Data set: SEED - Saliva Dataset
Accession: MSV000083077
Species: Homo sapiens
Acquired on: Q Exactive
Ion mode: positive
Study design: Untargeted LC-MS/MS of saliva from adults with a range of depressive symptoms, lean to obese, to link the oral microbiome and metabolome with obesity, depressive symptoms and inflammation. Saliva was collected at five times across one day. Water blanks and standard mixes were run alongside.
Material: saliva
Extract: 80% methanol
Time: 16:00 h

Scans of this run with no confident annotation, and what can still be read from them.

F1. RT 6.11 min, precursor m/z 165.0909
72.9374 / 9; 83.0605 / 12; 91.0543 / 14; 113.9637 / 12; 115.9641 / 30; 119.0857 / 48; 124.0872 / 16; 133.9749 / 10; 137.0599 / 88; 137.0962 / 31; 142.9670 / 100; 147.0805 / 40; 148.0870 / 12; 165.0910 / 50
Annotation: Likely formula C10H12O2 ([M+H]+, ion C10H13O2+).
Structure candidates for C10H12O2 [M+H]+, most likely first: Thymoquinone, CC1=CC(=O)C(C(C)C)=CC1=O: 0.26; 3-methyl-6-propan-2-ylcyclohexa-3,5-diene-1,2-dione, CC1=CC=C(C(C)C)C(=O)C1=O: 0.09; 2-methyl-6-propan-2-ylcyclohexa-2,5-diene-1,4-dione, CC1=CC(=O)C=C(C(C)C)C1=O: 0.07; 2-ethylidene-4-propan-2-ylcyclopent-4-ene-1,3-dione, CC=C1C(=O)C=C(C(C)C)C1=O: 0.05; 2,6-dimethyl-2,3-dihydro-1-benzofuran-4-ol, Cc1cc(O)c2c(c1)OC(C)C2: 0.04; none of these: 0.49
Annotated peaks: 91.0543: C7H7+ (loss of C3H6O2); 119.0857: C9H11+ (loss of CH2O2); 137.0599: C8H9O2+ (loss of C2H4); 137.0962: C9H13O+ (loss of CO); 147.0805: C10H11O+ (loss of H2O); 165.0910: C10H13O2+ (precursor)

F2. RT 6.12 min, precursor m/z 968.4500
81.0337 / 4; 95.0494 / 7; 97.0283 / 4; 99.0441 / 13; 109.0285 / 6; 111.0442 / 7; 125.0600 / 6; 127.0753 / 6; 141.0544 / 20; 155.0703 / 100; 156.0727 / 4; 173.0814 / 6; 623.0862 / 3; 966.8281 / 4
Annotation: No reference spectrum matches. No confident formula. By mass alone: 155.0703 C8H11O3+, 141.0544 C7H9O3+, 127.0753 C7H11O2+, 125.0600 C7H9O2+, 111.0442 C6H7O2+, 109.0285 C6H5O2+, 99.0441 C5H7O2+, 95.0494 C6H7O+.

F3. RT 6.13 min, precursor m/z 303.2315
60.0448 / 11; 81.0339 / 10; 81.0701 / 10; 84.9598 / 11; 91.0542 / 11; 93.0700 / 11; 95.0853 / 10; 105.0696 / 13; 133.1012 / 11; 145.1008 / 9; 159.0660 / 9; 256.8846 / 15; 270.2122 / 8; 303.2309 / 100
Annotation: The ion is C20H31O2+.
Structure candidates for C20H30O2 [M+H]+, most likely first: Stenbolone, CC1=CC2(C)C(CCC3C2CCC2(C)C(O)CCC32)CC1=O: 0.13; Methyl-1-testosterone, CC12C=CC(=O)CC1CCC1C2CCC2(C)C1CCC2(C)O: 0.06; CC1=CC(=O)CC2CCC3C4CCCC4(CO)CCC3C12C: 0.05; none of these: 0.76
Annotated peaks: 81.0339: C5H5O+; 81.0701: C6H9+; 91.0542: C7H7+; 93.0700: C7H9+; 95.0853: C7H11+; 105.0696: C8H9+ (loss of C12H22O2); 133.1012: C10H13+ (loss of C10H18O2); 145.1008: C11H13+ (loss of C9H18O2); 303.2309: C20H31O2+ (precursor)

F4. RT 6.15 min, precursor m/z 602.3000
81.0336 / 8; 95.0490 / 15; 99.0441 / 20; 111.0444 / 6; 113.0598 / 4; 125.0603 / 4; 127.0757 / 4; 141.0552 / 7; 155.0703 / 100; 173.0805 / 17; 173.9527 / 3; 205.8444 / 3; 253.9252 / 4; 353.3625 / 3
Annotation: Likely formula C25H44O15 ([M+NH4]+, ion C25H48NO15+).
Annotated peaks: 81.0336: C5H5O+; 95.0490: C6H7O+; 99.0441: C5H7O2+; 111.0444: C6H7O2+; 113.0598: C6H9O2+; 125.0603: C7H9O2+; 127.0757: C7H11O2+; 141.0552: C7H9O3+; 155.0703: C8H11O3+; 173.0805: C8H13O4+

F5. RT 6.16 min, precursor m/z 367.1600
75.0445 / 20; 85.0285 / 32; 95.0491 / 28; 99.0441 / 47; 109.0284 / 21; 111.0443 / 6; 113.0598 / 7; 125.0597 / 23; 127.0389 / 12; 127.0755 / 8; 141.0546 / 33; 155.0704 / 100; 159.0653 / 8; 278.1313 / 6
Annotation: Ion formula probably C15H27O10+.
Annotated peaks: 75.0445: C3H7O2+; 85.0285: C4H5O2+; 95.0491: C6H7O+; 99.0441: C5H7O2+; 109.0284: C6H5O2+; 111.0443: C6H7O2+; 113.0598: C6H9O2+; 125.0597: C7H9O2+; 127.0389: C6H7O3+; 127.0755: C7H11O2+; 141.0546: C7H9O3+; 155.0704: C8H11O3+; 159.0653: C7H11O4+

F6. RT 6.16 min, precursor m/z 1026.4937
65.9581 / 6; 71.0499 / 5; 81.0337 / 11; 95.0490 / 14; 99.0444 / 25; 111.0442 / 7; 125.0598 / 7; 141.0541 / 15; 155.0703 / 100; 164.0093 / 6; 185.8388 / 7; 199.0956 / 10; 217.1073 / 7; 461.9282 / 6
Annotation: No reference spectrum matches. No confident formula. By mass alone: 155.0703 C8H11O3+, 125.0598 C7H9O2+, 111.0442 C6H7O2+, 99.0444 C5H7O2+, 95.0490 C6H7O+, 81.0337 C5H5O+.

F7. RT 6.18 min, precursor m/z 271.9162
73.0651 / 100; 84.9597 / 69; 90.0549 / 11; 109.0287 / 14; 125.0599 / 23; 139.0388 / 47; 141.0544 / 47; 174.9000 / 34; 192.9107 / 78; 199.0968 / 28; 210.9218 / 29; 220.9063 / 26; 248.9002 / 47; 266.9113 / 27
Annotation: Reads as inorganic or metal-containing ion.

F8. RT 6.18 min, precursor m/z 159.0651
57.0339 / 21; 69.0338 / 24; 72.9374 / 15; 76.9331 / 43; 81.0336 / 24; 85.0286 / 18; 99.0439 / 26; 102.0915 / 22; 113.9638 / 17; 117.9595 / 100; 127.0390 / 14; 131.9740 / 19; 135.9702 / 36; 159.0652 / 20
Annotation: Likely formula C7H10O4 ([M+H]+, ion C7H11O4+). Some main peaks are unassigned, so the spectrum may be mixed.

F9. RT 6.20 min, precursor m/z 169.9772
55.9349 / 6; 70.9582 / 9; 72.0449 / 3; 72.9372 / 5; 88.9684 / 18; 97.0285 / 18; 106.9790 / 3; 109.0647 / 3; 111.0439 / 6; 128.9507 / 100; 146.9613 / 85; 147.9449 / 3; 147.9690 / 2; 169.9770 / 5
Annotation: Reads as iron adduct ion (FeC4H6N2O2+).

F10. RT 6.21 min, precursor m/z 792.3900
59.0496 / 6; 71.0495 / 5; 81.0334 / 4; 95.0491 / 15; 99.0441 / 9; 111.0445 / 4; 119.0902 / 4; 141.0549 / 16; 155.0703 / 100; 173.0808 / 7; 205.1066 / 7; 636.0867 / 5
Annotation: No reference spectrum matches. No confident formula. By mass alone: 155.0703 C8H11O3+, 141.0549 C7H9O3+, 99.0441 C5H7O2+, 95.0491 C6H7O+, 59.0496 C3H7O+.

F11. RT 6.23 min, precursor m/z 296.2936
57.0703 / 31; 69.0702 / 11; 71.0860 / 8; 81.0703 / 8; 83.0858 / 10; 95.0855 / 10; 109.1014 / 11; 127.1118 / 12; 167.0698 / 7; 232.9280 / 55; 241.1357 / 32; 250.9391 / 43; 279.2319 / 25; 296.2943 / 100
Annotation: Reads as inorganic or metal-containing ion. This scan alone may not settle the call.

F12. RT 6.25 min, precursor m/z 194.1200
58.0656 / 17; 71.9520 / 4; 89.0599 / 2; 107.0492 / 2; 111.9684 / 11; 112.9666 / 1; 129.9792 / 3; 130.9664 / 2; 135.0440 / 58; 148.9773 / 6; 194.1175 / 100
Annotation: Likely formula C11H15NO2 ([M+H]+, ion C11H16NO2+).
Structure candidates for C11H15NO2 [M+H]+, most likely first: Butyl 4-aminobenzoate, CCCCOC(=O)c1ccc(N)cc1: 0.35; pentyl pyridine-4-carboxylate, CCCCCOC(=O)c1ccncc1: 0.04; none of these: 0.61
Annotated peaks: 58.0656: C3H8N+ (loss of C8H8O2); 135.0440: C8H7O2+ (loss of C3H9N); 194.1175: C11H16NO2+ (precursor)

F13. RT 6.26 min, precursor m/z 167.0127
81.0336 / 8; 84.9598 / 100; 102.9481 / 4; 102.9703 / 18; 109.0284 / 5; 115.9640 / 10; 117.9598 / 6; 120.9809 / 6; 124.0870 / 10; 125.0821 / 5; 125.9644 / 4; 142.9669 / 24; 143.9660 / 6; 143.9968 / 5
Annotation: Reads as inorganic or metal-containing ion.

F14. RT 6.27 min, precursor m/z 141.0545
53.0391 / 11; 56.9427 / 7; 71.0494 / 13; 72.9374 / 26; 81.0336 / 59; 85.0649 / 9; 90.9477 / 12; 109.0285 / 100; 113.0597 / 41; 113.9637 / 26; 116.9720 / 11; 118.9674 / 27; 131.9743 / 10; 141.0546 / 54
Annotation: Likely formula C7H8O3 ([M+H]+, ion C7H9O3+).
Annotated peaks: 53.0391: C4H5+ (loss of C3H4O3); 71.0494: C4H7O+ (loss of C3H2O2); 81.0336: C5H5O+ (loss of C2H4O2); 85.0649: C5H9O+ (loss of C2O2); 109.0285: C6H5O2+ (loss of CH4O); 113.0597: C6H9O2+ (loss of CO); 141.0546: C7H9O3+ (precursor)

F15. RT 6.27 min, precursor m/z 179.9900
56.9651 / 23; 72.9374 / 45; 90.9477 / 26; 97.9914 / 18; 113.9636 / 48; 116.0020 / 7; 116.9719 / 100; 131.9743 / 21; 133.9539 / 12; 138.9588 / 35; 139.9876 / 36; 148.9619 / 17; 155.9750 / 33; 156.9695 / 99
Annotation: Reads as inorganic or metal-containing ion.

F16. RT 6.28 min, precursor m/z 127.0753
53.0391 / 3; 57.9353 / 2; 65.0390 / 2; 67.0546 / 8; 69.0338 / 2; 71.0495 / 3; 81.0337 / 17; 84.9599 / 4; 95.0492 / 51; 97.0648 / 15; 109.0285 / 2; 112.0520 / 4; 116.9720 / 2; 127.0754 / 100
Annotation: Likely formula C7H10O2 ([M+H]+, ion C7H11O2+).
Annotated peaks: 53.0391: C4H5+ (loss of C3H6O2); 65.0390: C5H5+ (loss of C2H6O2); 67.0546: C5H7+ (loss of C2H4O2); 69.0338: C4H5O+ (loss of C3H6O); 71.0495: C4H7O+ (loss of C3H4O); 81.0337: C5H5O+ (loss of C2H6O); 95.0492: C6H7O+ (loss of CH4O); 97.0648: C6H9O+ (loss of CH2O); 127.0754: C7H11O2+ (precursor)

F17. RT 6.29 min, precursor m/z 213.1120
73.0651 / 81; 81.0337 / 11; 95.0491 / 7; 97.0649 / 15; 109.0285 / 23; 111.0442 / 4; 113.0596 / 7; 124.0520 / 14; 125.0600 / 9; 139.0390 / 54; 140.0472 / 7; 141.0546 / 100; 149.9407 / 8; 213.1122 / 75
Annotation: Likely formula C11H16O4 ([M+H]+, ion C11H17O4+).
Annotated peaks: 73.0651: C4H9O+ (loss of C7H8O3); 81.0337: C5H5O+ (loss of C6H12O3); 95.0491: C6H7O+ (loss of C5H10O3); 97.0649: C6H9O+ (loss of C5H8O3); 109.0285: C6H5O2+ (loss of C5H12O2); 111.0442: C6H7O2+ (loss of C5H10O2); 113.0596: C6H9O2+ (loss of C5H8O2); 124.0520: C7H8O2+•; 125.0600: C7H9O2+ (loss of C4H8O2); 139.0390: C7H7O3+ (loss of C4H10O); 141.0546: C7H9O3+ (loss of C4H8O); 213.1122: C11H17O4+ (precursor)

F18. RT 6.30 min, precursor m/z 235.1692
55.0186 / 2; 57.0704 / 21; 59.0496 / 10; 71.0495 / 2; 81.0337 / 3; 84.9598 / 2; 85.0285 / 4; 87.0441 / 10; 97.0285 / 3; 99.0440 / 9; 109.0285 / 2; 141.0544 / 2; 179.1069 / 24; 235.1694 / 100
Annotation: [M+H]+ of C15H22O2, probably 3,5-Ditert-butyl-4-hydroxybenzaldehyde, CC(C)(C)c1cc(C=O)cc(C(C)(C)C)c1O.
Structure candidates for C15H22O2 [M+H]+, most likely first: 3,5-Ditert-butyl-4-hydroxybenzaldehyde, CC(C)(C)c1cc(C=O)cc(C(C)(C)C)c1O: 0.78; 3,5-Di-tert-butylsalicylaldehyde, CC(C)(C)c1cc(C=O)c(O)c(C(C)(C)C)c1: 0.12; none of these: 0.10
Annotated peaks: 55.0186: C3H3O+ (loss of C12H20O); 57.0704: C4H9+ (piece *C(C)(C)C); 59.0496: C3H7O+ (loss of C12H16O); 71.0495: C4H7O+ (loss of C11H16O); 81.0337: C5H5O+ (loss of C10H18O); 85.0285: C4H5O2+ (loss of C11H18); 87.0441: C4H7O2+ (loss of C11H16); 97.0285: C5H5O2+ (loss of C10H18); 99.0440: C5H7O2+ (loss of C10H16); 109.0285: C6H5O2+ (loss of C9H18); 179.1069: C11H15O2+ (piece *c1cc(C=O)cc(C(C)(C)C)c1O); 235.1694: C15H23O2+ (precursor)

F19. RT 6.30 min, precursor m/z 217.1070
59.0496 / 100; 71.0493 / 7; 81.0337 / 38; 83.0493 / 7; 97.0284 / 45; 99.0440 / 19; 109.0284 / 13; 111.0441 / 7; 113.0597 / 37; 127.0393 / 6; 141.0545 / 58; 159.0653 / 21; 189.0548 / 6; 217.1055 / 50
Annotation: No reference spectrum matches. No confident formula. By mass alone: 159.0653 C7H11O4+, 141.0545 C7H9O3+, 127.0393 C6H7O3+, 113.0597 C6H9O2+, 111.0441 C6H7O2+, 99.0440 C5H7O2+, 97.0284 C5H5O2+, 83.0493 C5H7O+, 81.0337 C5H5O+, 71.0493 C4H7O+, 59.0496 C3H7O+.

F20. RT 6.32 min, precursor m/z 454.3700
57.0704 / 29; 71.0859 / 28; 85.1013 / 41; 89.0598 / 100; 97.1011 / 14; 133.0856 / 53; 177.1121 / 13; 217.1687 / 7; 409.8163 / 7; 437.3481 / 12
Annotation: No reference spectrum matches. No confident formula. By mass alone: 133.0856 C6H13O3+, 97.1011 C7H13+, 89.0598 C4H9O2+, 85.1013 C6H13+, 71.0859 C5H11+, 57.0704 C4H9+. Possible markers: 133.0856 (polyethylene glycol unit), 89.0598 (polyethylene glycol unit).

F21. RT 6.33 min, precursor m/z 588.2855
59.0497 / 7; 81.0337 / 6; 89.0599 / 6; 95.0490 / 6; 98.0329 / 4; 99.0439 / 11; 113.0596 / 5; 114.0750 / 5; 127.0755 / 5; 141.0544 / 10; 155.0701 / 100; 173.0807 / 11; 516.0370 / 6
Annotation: Ion formula probably C24H46NO15+.
Annotated peaks: 59.0497: C3H7O+; 81.0337: C5H5O+; 89.0599: C4H9O2+; 95.0490: C6H7O+; 99.0439: C5H7O2+; 113.0596: C6H9O2+; 127.0755: C7H11O2+; 141.0544: C7H9O3+; 155.0701: C8H11O3+; 173.0807: C8H13O4+

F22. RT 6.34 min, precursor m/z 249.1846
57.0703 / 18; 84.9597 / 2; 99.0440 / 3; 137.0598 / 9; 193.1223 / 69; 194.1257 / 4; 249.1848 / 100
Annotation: [M+H]+ of C16H24O2, probably 3',5'-Bis(tert-butyl)-4'-hydroxyacetophenone, CC(=O)c1cc(C(C)(C)C)c(O)c(C(C)(C)C)c1.
Structure candidates for C16H24O2 [M+H]+, most likely first: 3',5'-Bis(tert-butyl)-4'-hydroxyacetophenone, CC(=O)c1cc(C(C)(C)C)c(O)c(C(C)(C)C)c1: 0.75; 1-(3,5-ditert-butyl-2-hydroxyphenyl)ethanone, CC(=O)c1cc(C(C)(C)C)cc(C(C)(C)C)c1O: 0.03; 7-tert-butyl-2,2,8-trimethyl-3,4-dihydrochromen-6-ol, Cc1c2c(cc(O)c1C(C)(C)C)CCC(C)(C)O2: 0.03; none of these: 0.19
Annotated peaks: 57.0703: C4H9+ (piece *C(C)(C)C); 99.0440: C5H7O2+ (loss of C11H18); 137.0598: C8H9O2+ (loss of C8H16); 193.1223: C12H17O2+ (piece *c1cc(C(C)=O)cc(C(C)(C)C)c1O); 249.1848: C16H25O2+ (precursor)

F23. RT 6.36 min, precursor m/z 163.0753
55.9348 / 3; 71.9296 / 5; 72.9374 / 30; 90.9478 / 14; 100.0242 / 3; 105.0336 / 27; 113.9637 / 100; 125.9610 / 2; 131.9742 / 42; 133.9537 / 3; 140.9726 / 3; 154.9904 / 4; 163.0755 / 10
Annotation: The ion is C10H11O2+. Some main peaks are unassigned, so the spectrum may be mixed.

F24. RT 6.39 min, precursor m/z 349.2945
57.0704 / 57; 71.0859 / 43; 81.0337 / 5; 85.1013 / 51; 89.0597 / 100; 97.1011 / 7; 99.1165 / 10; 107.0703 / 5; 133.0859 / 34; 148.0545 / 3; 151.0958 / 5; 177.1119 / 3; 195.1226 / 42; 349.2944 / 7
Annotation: [M+H]+ of C19H40O5; probably 2-[2-[2-(2-undecoxyethoxy)ethoxy]ethoxy]ethanol, CCCCCCCCCCCOCCOCCOCCOCCO or a near isomer. Class: Organooxygen compounds.
Structure candidates for C19H40O5 [M+H]+, most likely first: 2-[2-[2-(2-undecoxyethoxy)ethoxy]ethoxy]ethanol, CCCCCCCCCCCOCCOCCOCCOCCO: 0.72; none of these: 0.28
Annotated peaks: 57.0704: C4H9+; 71.0859: C5H11+; 81.0337: C5H5O+; 85.1013: C6H13+; 97.1011: C7H13+; 99.1165: C7H15+; 107.0703: C4H11O3+; 151.0958: C6H15O4+ (loss of C13H26O); 195.1226: C8H19O5+ (loss of C11H22); 349.2944: C19H41O5+ (precursor)

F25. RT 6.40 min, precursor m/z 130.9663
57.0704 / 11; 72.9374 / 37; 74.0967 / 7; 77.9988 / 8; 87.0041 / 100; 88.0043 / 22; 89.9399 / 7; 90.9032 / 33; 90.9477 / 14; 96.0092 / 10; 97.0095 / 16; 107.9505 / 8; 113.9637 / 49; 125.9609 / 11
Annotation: Reads as iron adduct ion (FeC2H5NO2+).

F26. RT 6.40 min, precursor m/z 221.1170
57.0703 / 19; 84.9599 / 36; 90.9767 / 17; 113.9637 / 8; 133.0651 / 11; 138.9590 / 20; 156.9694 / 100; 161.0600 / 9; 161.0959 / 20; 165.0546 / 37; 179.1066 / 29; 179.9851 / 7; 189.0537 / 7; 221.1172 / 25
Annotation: The ion is C13H17O3+. Some main peaks are unassigned, so the spectrum may be mixed.

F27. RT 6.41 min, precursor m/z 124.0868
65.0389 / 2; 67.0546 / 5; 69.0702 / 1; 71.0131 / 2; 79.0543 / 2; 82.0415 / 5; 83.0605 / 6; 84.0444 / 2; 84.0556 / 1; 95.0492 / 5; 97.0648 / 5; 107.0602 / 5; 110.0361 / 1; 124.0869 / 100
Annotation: The ion is C6H10N3+.

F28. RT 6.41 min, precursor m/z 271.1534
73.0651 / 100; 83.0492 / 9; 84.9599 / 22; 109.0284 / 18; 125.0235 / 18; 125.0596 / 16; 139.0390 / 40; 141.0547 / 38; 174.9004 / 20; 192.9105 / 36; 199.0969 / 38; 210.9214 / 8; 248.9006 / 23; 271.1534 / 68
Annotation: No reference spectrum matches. Ranked ion formulas (unconfirmed): C14H23O5+ (score 0.26, explains 67%). By mass alone: 141.0547 C7H9O3+, 139.0390 C7H7O3+, 125.0596 C7H9O2+, 125.0235 C6H5O3+, 109.0284 C6H5O2+, 83.0492 C5H7O+, 73.0651 C4H9O+.

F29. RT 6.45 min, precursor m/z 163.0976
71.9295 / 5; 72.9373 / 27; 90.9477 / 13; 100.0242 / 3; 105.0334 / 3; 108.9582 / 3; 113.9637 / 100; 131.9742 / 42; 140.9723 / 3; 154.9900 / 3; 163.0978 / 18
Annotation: Ion formula probably C8H11N4+. This spectrum alone may not be enough to confirm it. Some main peaks are unassigned, so the spectrum may be mixed.
